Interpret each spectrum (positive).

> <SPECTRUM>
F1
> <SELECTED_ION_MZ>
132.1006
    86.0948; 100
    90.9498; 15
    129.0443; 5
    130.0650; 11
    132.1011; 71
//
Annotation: Ion C6H14NO2+, likely [M+H]+ of C6H13NO2; structure open. Retention time: 256 s.
Chance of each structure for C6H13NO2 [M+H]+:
- Isoleucine, CCC(C)C(N)C(=O)O (0.27)
- something else (0.73)
Peaks:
- 86.0948: C5H12N+ (loss of CH2O2)
- 132.1011: C6H14NO2+ precursor

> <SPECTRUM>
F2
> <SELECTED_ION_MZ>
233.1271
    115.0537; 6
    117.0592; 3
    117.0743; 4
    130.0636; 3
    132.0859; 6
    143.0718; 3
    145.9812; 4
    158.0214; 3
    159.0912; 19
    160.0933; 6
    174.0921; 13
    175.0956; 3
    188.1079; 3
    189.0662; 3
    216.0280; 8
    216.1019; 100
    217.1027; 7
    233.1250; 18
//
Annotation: Tentatively Tryptophan ethyl ester, CCOC(=O)C(N)Cc1c[nH]c2ccccc12 or a related isomer (C13H16N2O2, [M+H]+). This scan alone may not settle the call. Retention time: 262 s.
Chance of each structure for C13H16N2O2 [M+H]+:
- Tryptophan ethyl ester, CCOC(=O)C(N)Cc1c[nH]c2ccccc12 (0.19)
- something else (0.81)
Peaks:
- 115.0537: C9H7+
- 159.0912: C10H11N2+ (loss of C3H6O2)
- 216.1019: C13H14NO2+ (loss of NH3)
- 233.1250: C13H17N2O2+ precursor

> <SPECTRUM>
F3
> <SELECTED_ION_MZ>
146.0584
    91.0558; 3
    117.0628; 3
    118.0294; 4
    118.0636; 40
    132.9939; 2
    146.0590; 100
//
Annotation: Tentative composition C9H8NO+. This scan alone may not settle the call. Retention time: 266 s.
Peaks:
- 118.0636: C8H8N+ (loss of CO)
- 146.0590: C9H8NO+ precursor

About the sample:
Species: Mus musculus
MS platform: maXis
Study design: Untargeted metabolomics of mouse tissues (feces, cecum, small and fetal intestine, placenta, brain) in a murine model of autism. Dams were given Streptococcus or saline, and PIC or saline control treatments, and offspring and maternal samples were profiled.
Study: CalTech murine model autism study
Keywords: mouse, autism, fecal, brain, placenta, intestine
